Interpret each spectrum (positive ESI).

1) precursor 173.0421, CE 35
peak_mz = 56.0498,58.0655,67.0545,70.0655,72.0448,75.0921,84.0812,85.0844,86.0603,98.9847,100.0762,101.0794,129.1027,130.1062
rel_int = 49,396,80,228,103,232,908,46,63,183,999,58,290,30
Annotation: Unassigned. The spectrum may be mixed. Observed at 0.8 min.

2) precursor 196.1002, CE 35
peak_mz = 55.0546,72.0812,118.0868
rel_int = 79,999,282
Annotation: Tentative formulas, best first: C7H18NO3S+, score 0.82. If C7H18NO3S+: fragment formulas: 118.0868 C5H12NO2+, 72.0812 C4H10N+, 55.0546 C4H7+. Observed at 1.1 min.

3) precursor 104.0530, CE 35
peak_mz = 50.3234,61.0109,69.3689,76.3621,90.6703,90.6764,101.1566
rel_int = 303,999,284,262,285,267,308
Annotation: Ion formula C4H10NS+; adduct and structure open. This scan alone may not settle the call. Much of the strong signal is not assigned to this ion. Observed at 1.4 min.

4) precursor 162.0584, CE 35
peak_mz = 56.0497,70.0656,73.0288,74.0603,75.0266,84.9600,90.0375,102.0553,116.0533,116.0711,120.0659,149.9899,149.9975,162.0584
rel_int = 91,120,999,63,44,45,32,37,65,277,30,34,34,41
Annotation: Best ion formula, uncertain: C6H12NO2S+. The spectrum may be mixed. Observed at 1.9 min.
Annotated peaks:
  56.0497: C3H6N+
  70.0656: C4H8N+
  73.0288: C3H5O2+
  74.0603: C3H8NO+
  75.0266: C3H7S+
  116.0533: C5H10NS+
  116.0711: C5H10NO2+
  162.0584: C6H12NO2S+ precursor
Candidates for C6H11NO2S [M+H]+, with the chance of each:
  5,5-Dimethyl-1,3-thiazolane-4-carboxylic acid, CC1(C)SCNC1C(=O)O, p=0.13
  S-1-Propenyl-cysteine, CC=CSCC(N)C(=O)O, p=0.06
  none of these, p=0.81

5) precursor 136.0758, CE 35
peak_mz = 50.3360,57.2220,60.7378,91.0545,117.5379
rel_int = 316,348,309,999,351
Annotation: Ion formula C8H10NO+; adduct and structure open. This scan alone may not settle the call. The spectrum may be mixed. Observed at 2.6 min.

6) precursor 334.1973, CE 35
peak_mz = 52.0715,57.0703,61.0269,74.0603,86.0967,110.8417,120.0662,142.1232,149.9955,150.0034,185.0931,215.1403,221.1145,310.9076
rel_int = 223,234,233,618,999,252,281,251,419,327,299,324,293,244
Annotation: Best ion formula, uncertain: C14H28N3O6+. Observed at 4.9 min.
Annotated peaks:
  57.0703: C4H9+
  74.0603: C3H8NO+
  86.0967: C5H12N+
  120.0662: C4H10NO3+
  142.1232: C8H16NO+
  150.0034: C3H4NO6+
  185.0931: C8H13N2O3+
  215.1403: C10H19N2O3+
  221.1145: C8H17N2O5+
Candidates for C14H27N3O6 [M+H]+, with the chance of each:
  Ile-Thr-Thr, CCC(C)C(N)C(=O)NC(C(=O)NC(C(=O)O)C(C)O)C(C)O, p=0.21
  Leu-Thr-Thr, CC(C)CC(N)C(=O)NC(C(=O)NC(C(=O)O)C(C)O)C(C)O, p=0.06
  Thr-Thr-Ile, CCC(C)C(NC(=O)C(NC(=O)C(N)C(C)O)C(C)O)C(=O)O, p=0.05
  Thr-Ile-Thr, CCC(C)C(NC(=O)C(N)C(C)O)C(=O)NC(C(=O)O)C(C)O, p=0.04
  none of these, p=0.64

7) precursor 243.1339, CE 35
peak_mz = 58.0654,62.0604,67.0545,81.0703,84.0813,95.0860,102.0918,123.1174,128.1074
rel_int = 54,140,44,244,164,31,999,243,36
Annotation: Ion C11H19N2O4+, likely [M+H]+ of C11H18N2O4; structure open. The spectrum may be mixed. Observed at 5.1 min.
Annotated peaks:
  58.0654: C3H8N+
  62.0604: C2H8NO+
  67.0545: C5H7+
  81.0703: C6H9+
  84.0813: C5H10N+
  102.0918: C5H12NO+
  123.1174: C9H15+
Candidates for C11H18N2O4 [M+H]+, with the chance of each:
  CC(C)CC1NC(=O)C(CCC(=O)O)NC1=O, p=0.13
  Pyroglutamylleucine, CC(C)CC(NC(=O)C1CCC(=O)N1)C(=O)O, p=0.06
  3-(5-butan-2-yl-3,6-dioxopiperazin-2-yl)propanoic acid, CCC(C)C1NC(=O)C(CCC(=O)O)NC1=O, p=0.04
  PyroglutamylIsoleucine, CCC(C)C(NC(=O)C1CCC(=O)N1)C(=O)O, p=0.03
  none of these, p=0.74

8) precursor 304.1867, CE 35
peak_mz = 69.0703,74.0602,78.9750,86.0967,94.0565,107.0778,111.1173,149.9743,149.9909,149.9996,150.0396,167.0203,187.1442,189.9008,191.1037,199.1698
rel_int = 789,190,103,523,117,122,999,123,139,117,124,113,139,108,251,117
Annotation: Ion C13H26N3O5+, likely [M+H]+ of C13H25N3O5; structure open. This spectrum alone may not be enough to confirm it. Observed at 5.1 min.
Annotated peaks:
  69.0703: C5H9+
  74.0602: C3H8NO+
  86.0967: C5H12N+
  111.1173: C8H15+
  150.0396: C4H8NO5+
  187.1442: C9H19N2O2+
  191.1037: C7H15N2O4+
  199.1698: C12H23O2+
Candidates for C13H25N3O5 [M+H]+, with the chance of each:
  Val-Ser-Val, CC(C)C(N)C(=O)NC(CO)C(=O)NC(C(=O)O)C(C)C, p=0.35
  none of these, p=0.65

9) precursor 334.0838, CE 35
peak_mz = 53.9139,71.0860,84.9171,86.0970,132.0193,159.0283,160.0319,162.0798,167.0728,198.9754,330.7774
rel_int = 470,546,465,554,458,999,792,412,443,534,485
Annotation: Ion formula C12H14N4NaO6+; adduct and structure open. The selected precursor is its M+1 isotope peak. Observed at 5.3 min.

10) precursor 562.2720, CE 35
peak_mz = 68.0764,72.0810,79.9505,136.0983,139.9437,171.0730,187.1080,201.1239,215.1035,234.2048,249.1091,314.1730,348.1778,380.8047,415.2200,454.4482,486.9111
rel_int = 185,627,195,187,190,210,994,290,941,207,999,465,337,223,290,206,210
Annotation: Best ion formula, uncertain: C23H40N5O11+. Observed at 5.6 min.
Annotated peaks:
  72.0810: C4H10N+
  136.0983: C5H14NO3+
  187.1080: C8H15N2O3+
  201.1239: C9H17N2O3+
  215.1035: C9H15N2O4+
  249.1091: C9H17N2O6+
  314.1730: C14H24N3O5+
  348.1778: C14H26N3O7+
Candidates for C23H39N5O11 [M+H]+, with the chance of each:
  CC(C)C(NC(=O)C(N)CC(=O)O)C(=O)NC(C(=O)NC(C(=O)NC(CCC(=O)O)C(=O)O)C(C)O)C(C)C (in silico), p=0.07
  CC(C)C(N)C(=O)NC(CCC(=O)O)C(=O)NC(C(=O)NC(CC(=O)O)C(=O)NC(C(=O)O)C(C)C)C(C)O, p=0.04
  none of these, p=0.89

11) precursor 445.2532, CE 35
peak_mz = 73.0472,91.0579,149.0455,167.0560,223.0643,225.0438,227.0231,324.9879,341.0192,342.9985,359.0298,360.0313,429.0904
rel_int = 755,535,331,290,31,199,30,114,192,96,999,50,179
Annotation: Reads as siloxane background ion. The spectrum may be mixed. Observed at 6.1 min.

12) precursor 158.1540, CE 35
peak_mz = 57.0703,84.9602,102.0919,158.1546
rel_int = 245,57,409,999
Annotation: Ion C9H20NO+, likely [M+H]+ of C9H19NO; structure open. Observed at 9.3 min.
Annotated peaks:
  57.0703: C4H9+
  102.0919: C5H12NO+
  158.1546: C9H20NO+ precursor
Candidates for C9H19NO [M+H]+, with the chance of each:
  N,N-dibutylformamide, CCCCN(C=O)CCCC, p=0.38
  N-tert-butyl-2,2-dimethylpropanamide, CC(C)(C)NC(=O)C(C)(C)C, p=0.08
  none of these, p=0.54

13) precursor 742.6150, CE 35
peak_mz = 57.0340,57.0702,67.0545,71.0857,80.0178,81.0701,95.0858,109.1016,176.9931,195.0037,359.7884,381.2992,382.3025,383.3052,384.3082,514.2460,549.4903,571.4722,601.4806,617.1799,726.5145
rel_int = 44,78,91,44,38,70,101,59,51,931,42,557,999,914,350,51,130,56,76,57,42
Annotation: Small ions: 109.1016 C8H13+, 95.0858 C7H11+, 81.0701 C6H9+, 67.0545 C5H7+, 57.0702 C4H9+. Observed at 11.1 min.

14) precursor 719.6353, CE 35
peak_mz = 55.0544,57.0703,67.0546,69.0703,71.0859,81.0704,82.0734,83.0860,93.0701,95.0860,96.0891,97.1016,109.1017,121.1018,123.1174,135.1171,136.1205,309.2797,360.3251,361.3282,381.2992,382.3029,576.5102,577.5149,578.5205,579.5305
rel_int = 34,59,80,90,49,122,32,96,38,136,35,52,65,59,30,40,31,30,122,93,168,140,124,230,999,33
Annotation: Small ions: 121.1018 C9H13+, 109.1017 C8H13+, 97.1016 C7H13+, 95.0860 C7H11+, 83.0860 C6H11+, 81.0704 C6H9+, 69.0703 C5H9+, 67.0546 C5H7+, 57.0703 C4H9+. Observed at 11.2 min.

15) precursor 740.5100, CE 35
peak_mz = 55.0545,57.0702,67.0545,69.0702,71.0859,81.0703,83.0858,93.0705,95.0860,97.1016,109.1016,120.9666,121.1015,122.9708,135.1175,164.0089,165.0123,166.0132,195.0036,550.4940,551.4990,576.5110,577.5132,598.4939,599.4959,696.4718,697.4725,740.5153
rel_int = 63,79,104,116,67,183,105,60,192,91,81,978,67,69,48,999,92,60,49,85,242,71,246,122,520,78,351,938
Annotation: Tentatively the lipid PE 34:2 (C39H74NO8P, [M+Na]+). The selected precursor is its M+2 isotope peak. Observed at 11.7 min.

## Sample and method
Organism: Vibrio cholerae
Acquired on: Thermo Fusion Orbitrap
Study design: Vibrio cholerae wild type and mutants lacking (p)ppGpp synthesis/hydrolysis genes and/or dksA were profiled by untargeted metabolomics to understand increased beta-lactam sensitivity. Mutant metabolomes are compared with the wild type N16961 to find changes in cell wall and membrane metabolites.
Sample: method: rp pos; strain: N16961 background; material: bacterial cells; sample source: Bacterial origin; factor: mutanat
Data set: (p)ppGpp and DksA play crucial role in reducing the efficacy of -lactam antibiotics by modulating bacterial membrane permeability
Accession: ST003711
